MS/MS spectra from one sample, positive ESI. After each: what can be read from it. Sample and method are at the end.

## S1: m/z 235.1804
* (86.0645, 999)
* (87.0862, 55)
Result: Best ion formula, uncertain: C14H23N2O+. Some main peaks are unassigned, so the spectrum may be mixed. Retention time: 102 s. Collision energy 35.

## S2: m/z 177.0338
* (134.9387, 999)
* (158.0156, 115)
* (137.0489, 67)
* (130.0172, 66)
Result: Likely inorganic or metal-containing ion. Retention time: 101 s. Collision energy 35.

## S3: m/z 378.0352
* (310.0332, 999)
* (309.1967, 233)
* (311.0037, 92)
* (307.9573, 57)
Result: Likely inorganic or metal-containing ion. This scan alone may not settle the call. Retention time: 85 s. Collision energy 35.

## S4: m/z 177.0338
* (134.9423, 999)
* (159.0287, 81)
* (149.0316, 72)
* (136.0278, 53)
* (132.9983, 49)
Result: Likely inorganic or metal-containing ion. This scan alone may not settle the call. Retention time: 104 s. Collision energy 35.

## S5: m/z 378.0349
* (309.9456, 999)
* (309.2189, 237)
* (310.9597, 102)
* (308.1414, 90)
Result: Likely inorganic or metal-containing ion. Retention time: 105 s. Collision energy 35.

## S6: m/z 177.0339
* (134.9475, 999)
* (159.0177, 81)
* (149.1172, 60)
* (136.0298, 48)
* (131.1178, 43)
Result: Likely inorganic or metal-containing ion. This scan alone may not settle the call. Retention time: 106 s. Collision energy 35.

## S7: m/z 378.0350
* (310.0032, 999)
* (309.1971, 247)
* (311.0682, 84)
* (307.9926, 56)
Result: Likely inorganic or metal-containing ion. This scan alone may not settle the call. Retention time: 89 s. Collision energy 35.

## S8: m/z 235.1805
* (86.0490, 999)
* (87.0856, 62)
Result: Best ion formula, uncertain: C14H23N2O+. This scan alone may not settle the call. Retention time: 92 s. Collision energy 35.

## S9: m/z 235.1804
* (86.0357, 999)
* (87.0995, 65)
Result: Best ion formula, uncertain: C14H23N2O+. This scan alone may not settle the call. Some main peaks are unassigned, so the spectrum may be mixed. Retention time: 103 s. Collision energy 35.

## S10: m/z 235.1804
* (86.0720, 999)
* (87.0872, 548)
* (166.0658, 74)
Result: Best ion formula, uncertain: C14H23N2O+. This scan alone may not settle the call. Retention time: 90 s. Collision energy 35.

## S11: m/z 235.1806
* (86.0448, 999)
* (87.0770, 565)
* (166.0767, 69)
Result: Best ion formula, uncertain: C14H23N2O+. Some main peaks are unassigned, so the spectrum may be mixed. Retention time: 100 s. Collision energy 35.

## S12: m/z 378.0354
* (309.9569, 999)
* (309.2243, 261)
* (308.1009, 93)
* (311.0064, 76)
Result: Likely inorganic or metal-containing ion. This scan alone may not settle the call. Retention time: 99 s. Collision energy 35.

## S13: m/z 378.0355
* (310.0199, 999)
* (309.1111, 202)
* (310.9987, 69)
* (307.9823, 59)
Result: Likely inorganic or metal-containing ion. This scan alone may not settle the call. Retention time: 95 s. Collision energy 35.

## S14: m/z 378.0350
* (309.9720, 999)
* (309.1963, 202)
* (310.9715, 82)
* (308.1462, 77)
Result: Likely inorganic or metal-containing ion. Retention time: 91 s. Collision energy 35.

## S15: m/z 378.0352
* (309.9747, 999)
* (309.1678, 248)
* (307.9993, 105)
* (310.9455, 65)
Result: Likely inorganic or metal-containing ion. Retention time: 93 s. Collision energy 35.

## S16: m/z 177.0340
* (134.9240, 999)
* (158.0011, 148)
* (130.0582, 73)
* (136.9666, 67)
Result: Likely inorganic or metal-containing ion. This scan alone may not settle the call. Retention time: 99 s. Collision energy 35.

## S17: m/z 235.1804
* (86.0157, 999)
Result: Best ion formula, uncertain: C14H23N2O+. This scan alone may not settle the call. Retention time: 105 s. Collision energy 35.

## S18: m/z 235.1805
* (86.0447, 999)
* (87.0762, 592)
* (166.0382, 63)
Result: Best ion formula, uncertain: C14H23N2O+. This scan alone may not settle the call. Some main peaks are unassigned, so the spectrum may be mixed. Retention time: 88 s. Collision energy 35.

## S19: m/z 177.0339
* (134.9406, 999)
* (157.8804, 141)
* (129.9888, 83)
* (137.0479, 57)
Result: Likely inorganic or metal-containing ion. This scan alone may not settle the call. Retention time: 91 s. Collision energy 35.

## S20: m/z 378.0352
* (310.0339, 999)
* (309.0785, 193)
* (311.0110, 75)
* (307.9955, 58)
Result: Likely inorganic or metal-containing ion. This scan alone may not settle the call. Retention time: 97 s. Collision energy 35.

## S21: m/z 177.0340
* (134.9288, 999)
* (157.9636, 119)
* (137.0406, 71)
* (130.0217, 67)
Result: Likely inorganic or metal-containing ion. This scan alone may not settle the call. Retention time: 97 s. Collision energy 35.

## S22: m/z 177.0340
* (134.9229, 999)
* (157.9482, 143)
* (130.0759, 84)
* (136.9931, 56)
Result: Likely inorganic or metal-containing ion. Retention time: 86 s. Collision energy 35.

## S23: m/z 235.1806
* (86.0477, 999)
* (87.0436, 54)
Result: Best ion formula, uncertain: C14H23N2O+. Retention time: 97 s. Collision energy 35.

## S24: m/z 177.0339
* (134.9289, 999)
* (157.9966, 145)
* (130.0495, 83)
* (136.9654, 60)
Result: Likely inorganic or metal-containing ion. This scan alone may not settle the call. Retention time: 90 s. Collision energy 35.

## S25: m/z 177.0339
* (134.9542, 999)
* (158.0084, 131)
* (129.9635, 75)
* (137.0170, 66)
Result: Likely inorganic or metal-containing ion. This scan alone may not settle the call. Retention time: 88 s. Collision energy 35.

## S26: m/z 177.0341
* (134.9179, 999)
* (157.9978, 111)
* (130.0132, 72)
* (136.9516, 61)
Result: Likely inorganic or metal-containing ion. This scan alone may not settle the call. Retention time: 96 s. Collision energy 35.

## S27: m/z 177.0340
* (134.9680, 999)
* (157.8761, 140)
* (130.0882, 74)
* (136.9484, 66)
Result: Likely inorganic or metal-containing ion. Retention time: 94 s. Collision energy 35.

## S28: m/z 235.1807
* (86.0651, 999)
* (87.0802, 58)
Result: Best ion formula, uncertain: C14H23N2O+. This scan alone may not settle the call. Some main peaks are unassigned, so the spectrum may be mixed. Retention time: 95 s. Collision energy 35.

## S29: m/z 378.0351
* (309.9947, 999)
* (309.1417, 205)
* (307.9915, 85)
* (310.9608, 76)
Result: Likely inorganic or metal-containing ion. This scan alone may not settle the call. Retention time: 87 s. Collision energy 35.

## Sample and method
Listed for the study as a whole: Jatropha curcas, blank sample
Acquired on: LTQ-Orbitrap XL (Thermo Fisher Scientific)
Run details: tissue: fruit; organism: Jatropha curcas; dev stage: stage 4; isolate: KDRI2022_SE15_JC0004
Data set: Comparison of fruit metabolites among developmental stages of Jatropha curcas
